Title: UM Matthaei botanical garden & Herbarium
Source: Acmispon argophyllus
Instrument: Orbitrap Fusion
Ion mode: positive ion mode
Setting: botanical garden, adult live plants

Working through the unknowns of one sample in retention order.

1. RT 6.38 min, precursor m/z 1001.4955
85.029 | 82 "C4H5O2+"
111.044 | 23 "C6H7O2+"
129.055 | 45 "C6H9O3+"
141.018 | 56 "C6H5O4+"
147.065 | 31 "C6H11O4+"
149.132 | 29
175.148 | 25 "C13H19+"
177.164 | 27 "C13H21+"
189.164 | 23 "C14H21+"
201.164 | 30 "C15H21+"
203.179 | 24 "C15H23+"
207.175 | 24 "C14H23O+"
215.179 | 32 "C16H23+"
247.169 | 25 "C16H23O2+"
407.332 | 33 "C29H43O+"
421.346 | 80 "C30H45O+"
435.325 | 64 "C30H43O2+"
439.357 | 91 "C30H47O2+"
453.335 | 100 "C30H45O3+"
469.331 | 25 "C30H45O4+"
481.330 | 82 "C31H45O4+"
499.343 | 30 "C31H47O5+"
Annotation: Ion formula probably C49H77O21+. Confidence 0.58.
Structure candidates for C49H76O21 [M+H]+, most likely first: COC(=O)C1OC(OC2C(O)COC(OC3CCC4(C)C(CCC5(C)C4CC=C4C6CC(C)(C(=O)OC)CCC6(C(=O)OC6OC(CO)C(O)C(O)C6O)CCC45C)C3(C)CO)C2O)C(O)C(O)C1O: 0.14; COC(=O)C1(C)CCC2(C(=O)OC3OC(CO)C(O)C(O)C3O)CCC3(C)C(=CCC4C5(C)CCC(OC6OC(C(=O)O)C(O)C(OC7OC(C)C(O)C(O)C7O)C6O)C(C)(CO)C5CCC43C)C2C1: 0.06; none of these: 0.80

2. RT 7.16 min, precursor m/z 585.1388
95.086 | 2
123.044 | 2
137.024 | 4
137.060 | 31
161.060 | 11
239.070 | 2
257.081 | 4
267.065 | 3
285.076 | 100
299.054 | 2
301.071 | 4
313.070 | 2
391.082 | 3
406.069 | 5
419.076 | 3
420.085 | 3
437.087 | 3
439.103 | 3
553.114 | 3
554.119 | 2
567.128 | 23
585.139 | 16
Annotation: Precursor loses H2O to 567.128. Formula candidates: C32H25O11+ (score 0.82, explains 100%); C18H30N2NaO18+ (score 0.08, explains 100%). If C32H25O11+: main product ions: 567.128 C32H23O10+, 301.071 C16H13O6+, 285.076 C16H13O5+, 257.081 C15H13O4+, 161.060 C10H9O2+, 137.060 C8H9O2+, 137.024 C7H5O3+.

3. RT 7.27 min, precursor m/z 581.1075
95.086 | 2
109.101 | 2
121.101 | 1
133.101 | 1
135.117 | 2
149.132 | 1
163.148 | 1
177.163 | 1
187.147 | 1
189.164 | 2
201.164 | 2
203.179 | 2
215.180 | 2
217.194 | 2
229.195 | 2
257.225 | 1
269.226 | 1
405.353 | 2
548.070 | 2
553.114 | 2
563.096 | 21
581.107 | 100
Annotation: Precursor loses H2O to 563.096, CO to 553.114. Fragments with one fitting formula: 163.148 C12H19+, 135.117 C10H15+, 133.101 C10H13+, 121.101 C9H13+, 109.101 C8H13+, 95.086 C7H11+. Formula candidates: C25H26O14P+ (score 0.18, explains 91%).

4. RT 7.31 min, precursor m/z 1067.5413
85.029 | 40 "C4H5O2+"
95.086 | 12 "C7H11+"
109.102 | 13 "C8H13+"
111.044 | 12 "C6H7O2+"
125.023 | 29 "C6H5O3+"
127.039 | 19 "C6H7O3+"
129.055 | 20 "C6H9O3+"
141.018 | 27 "C6H5O4+"
161.132 | 12 "C12H17+"
163.148 | 12 "C12H19+"
175.148 | 11 "C13H19+"
189.164 | 19 "C14H21+"
201.164 | 11 "C15H21+"
203.179 | 26 "C15H23+"
207.175 | 12 "C14H23O+"
217.195 | 22 "C16H25+"
221.190 | 14 "C15H25O+"
405.352 | 23 "C30H45+"
423.362 | 100 "C30H47O+"
441.372 | 41 "C30H49O2+"
547.379 | 30
565.387 | 13
Annotation: Ion formula probably C54H83O21+. Confidence 0.79.

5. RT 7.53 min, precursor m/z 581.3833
95.086 | 11 "C7H11+"
109.101 | 8 "C8H13+"
121.101 | 6 "C9H13+"
135.117 | 8 "C10H15+"
149.133 | 7
163.148 | 9 "C12H19+"
175.148 | 7 "C13H19+"
177.164 | 14 "C13H21+"
187.148 | 8 "C14H19+"
189.164 | 13 "C14H21+"
201.164 | 14 "C15H21+"
203.179 | 15 "C15H23+"
215.179 | 10 "C16H23+"
217.195 | 11 "C16H25+"
227.179 | 6 "C17H23+"
229.195 | 9 "C17H25+"
243.210 | 10 "C18H27+"
255.211 | 8 "C19H27+"
257.225 | 8 "C19H29+"
269.227 | 11 "C20H29+"
405.352 | 16 "C30H45+ loss of C6H8O6"
581.384 | 100 "C36H53O6+ (precursor)"
Annotation: Ion formula probably C36H53O6+. Confidence 0.78.

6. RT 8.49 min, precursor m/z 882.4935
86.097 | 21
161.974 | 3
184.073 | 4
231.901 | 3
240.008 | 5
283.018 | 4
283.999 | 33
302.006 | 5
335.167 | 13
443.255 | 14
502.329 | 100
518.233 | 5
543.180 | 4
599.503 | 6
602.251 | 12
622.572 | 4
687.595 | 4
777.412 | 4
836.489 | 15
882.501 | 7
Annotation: Precursor loses CH2O2 to 836.489. Fragments with one fitting formula: 86.097 C5H12N+.
